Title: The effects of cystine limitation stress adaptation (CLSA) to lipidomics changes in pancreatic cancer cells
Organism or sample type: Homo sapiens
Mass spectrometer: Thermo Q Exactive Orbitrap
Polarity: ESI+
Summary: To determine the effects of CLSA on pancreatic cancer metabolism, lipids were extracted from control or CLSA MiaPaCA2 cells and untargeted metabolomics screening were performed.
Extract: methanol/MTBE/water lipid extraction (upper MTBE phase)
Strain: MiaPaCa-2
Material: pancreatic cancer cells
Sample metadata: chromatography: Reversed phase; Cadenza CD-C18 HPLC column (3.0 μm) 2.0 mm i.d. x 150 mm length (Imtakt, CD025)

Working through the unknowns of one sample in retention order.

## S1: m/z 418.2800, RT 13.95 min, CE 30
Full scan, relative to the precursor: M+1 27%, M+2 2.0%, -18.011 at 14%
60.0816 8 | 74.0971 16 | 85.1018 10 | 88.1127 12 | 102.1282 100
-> Tentative formulas, best first: C21H40NO7+, score 0.89. Under C21H40NO7+: main product ions: 102.1282 C6H16N+, 88.1127 C5H14N+, 85.1018 C6H13+, 74.0971 C4H12N+, 60.0816 C3H10N+. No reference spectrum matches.

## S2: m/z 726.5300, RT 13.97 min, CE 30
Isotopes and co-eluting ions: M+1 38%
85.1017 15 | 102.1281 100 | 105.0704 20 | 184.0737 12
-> Tentative formulas, best first: C44H72NO7+, score 0.81. The first would be C44H71NO7 as [M+H]+. Under C44H72NO7+: main product ions: 105.0704 C8H9+, 102.1281 C6H16N+, 85.1017 C6H13+. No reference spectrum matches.

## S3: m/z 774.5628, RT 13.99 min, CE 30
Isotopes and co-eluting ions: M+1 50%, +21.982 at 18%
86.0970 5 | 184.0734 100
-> Probably PC 34:2;O, C42H80NO9P, as [M+H]+. Confidence 0.86.
Peaks: 184.0734: C5H15NO4P+; 86.0970: C5H12N+

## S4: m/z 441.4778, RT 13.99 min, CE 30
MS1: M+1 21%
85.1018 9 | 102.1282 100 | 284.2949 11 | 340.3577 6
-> Tentative formulas, best first: C28H61N2O+, score 0.79. The first would be C28H60N2O as [M+H]+. Under C28H61N2O+: fragment formulas: 340.3577 C22H46NO+, 284.2949 C18H38NO+, 102.1282 C6H16N+, 85.1018 C6H13+. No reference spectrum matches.

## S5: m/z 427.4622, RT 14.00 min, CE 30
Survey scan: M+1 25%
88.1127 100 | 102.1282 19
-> Tentative formulas, best first: C27H59N2O+, score 0.82. The first would be C27H58N2O as [M+H]+. Under C27H59N2O+: assigned ions: 102.1282 C6H16N+, 88.1127 C5H14N+. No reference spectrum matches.

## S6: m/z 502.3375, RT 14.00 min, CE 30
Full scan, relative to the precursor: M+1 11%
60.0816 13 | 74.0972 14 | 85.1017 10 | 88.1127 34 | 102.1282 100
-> Tentative formulas, best first: C26H48NO8+, score 0.86. Under C26H48NO8+: main product ions: 102.1282 C6H16N+, 88.1127 C5H14N+, 85.1017 C6H13+, 74.0972 C4H12N+, 60.0816 C3H10N+. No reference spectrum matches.

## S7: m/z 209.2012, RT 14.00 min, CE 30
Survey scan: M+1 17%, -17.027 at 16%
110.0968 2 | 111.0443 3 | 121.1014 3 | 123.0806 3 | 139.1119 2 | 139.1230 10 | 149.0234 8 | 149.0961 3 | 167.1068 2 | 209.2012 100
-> Best ion formula, uncertain: C13H25N2+. The call may need more than this one scan.

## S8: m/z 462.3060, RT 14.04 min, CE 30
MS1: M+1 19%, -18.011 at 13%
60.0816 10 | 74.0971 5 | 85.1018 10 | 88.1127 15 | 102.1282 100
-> Low-mass fragments fit 102.1282 C6H16N+, 88.1127 C5H14N+, 85.1018 C6H13+, 74.0971 C4H12N+. Tentative formulas, best first: C23H44NO8+, score 0.85. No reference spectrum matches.

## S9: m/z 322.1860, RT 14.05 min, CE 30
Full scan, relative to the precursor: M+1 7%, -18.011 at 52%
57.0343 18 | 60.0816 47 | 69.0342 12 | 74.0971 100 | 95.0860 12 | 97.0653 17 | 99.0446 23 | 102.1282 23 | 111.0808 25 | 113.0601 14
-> Best ion formula, uncertain: C14H28NO7+. Confidence 0.76.
Peaks: 113.0601: C6H9O2+; 111.0808: C7H11O+; 99.0446: C5H7O2+; 97.0653: C6H9O+; 95.0860: C7H11+; 69.0342: C4H5O+; 57.0343: C3H5O+

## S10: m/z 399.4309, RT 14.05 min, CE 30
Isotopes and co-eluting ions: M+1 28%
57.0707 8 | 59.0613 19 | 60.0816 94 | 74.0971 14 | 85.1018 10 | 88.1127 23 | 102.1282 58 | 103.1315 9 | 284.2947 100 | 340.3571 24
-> Neutral losses: C3H9N to 340.3571. Low-mass fragments fit 102.1282 C6H16N+, 88.1127 C5H14N+, 85.1018 C6H13+, 74.0971 C4H12N+. No formula scored well. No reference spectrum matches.

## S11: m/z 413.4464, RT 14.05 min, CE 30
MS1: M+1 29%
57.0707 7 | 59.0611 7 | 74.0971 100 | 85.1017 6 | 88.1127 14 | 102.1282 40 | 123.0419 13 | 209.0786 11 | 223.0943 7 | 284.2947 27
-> Tentative formulas, best first: C26H57N2O+, score 0.81. The first would be C26H56N2O as [M+H]+. Under C26H57N2O+: main product ions: 284.2947 C18H38NO+, 102.1282 C6H16N+, 88.1127 C5H14N+, 85.1017 C6H13+, 74.0971 C4H12N+, 59.0611 C2H7N2+, 57.0707 C4H9+. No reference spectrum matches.

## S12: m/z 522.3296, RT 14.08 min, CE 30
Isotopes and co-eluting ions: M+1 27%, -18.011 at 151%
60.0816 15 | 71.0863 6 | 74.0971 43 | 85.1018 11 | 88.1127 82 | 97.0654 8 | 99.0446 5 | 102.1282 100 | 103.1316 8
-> Low-mass fragments fit 102.1282 C6H16N+, 97.0654 C6H9O+, 88.1127 C5H14N+, 85.1018 C6H13+, 74.0971 C4H12N+, 71.0863 C5H11+. Tentative formulas, best first: C25H48NO10+, score 0.19. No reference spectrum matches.

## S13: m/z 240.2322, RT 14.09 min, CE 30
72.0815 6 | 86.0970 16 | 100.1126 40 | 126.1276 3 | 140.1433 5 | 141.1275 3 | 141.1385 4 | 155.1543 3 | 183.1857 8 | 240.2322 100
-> Likely formula C15H29NO ([M+H]+, ion C15H30NO+). Confidence 0.76.
Peaks: 240.2322: C15H30NO+ precursor; 141.1275: C9H17O+ loss of C6H13N; 140.1433: C9H18N+ loss of C6H12O; 126.1276: C8H16N+ loss of C7H14O; 100.1126: C6H14N+ loss of C9H16O; 86.0970: C5H12N+ loss of C10H18O; 72.0815: C4H10N+ loss of C11H20O

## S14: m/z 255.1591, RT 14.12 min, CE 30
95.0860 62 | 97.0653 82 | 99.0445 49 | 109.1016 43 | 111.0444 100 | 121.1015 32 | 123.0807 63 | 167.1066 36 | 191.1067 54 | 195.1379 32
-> Likely formula C14H22O4 ([M+H]+, ion C14H23O4+). Confidence 0.78. The spectrum may be mixed.
Peaks: 195.1379: C12H19O2+ loss of C2H4O2; 191.1067: C12H15O2+ loss of C2H8O2; 167.1066: C10H15O2+ loss of C4H8O2; 123.0807: C8H11O+ loss of C6H12O3; 121.1015: C9H13+ loss of C5H10O4; 111.0444: C6H7O2+ loss of C8H16O2; 109.1016: C8H13+ loss of C6H10O4; 99.0445: C5H7O2+ loss of C9H16O2; 97.0653: C6H9O+ loss of C8H14O3; 95.0860: C7H11+ loss of C7H12O4

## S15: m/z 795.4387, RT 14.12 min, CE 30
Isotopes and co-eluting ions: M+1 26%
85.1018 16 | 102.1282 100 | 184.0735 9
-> Low-mass fragments fit 102.1282 C6H16N+, 85.1018 C6H13+. No formula scored well. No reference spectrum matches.
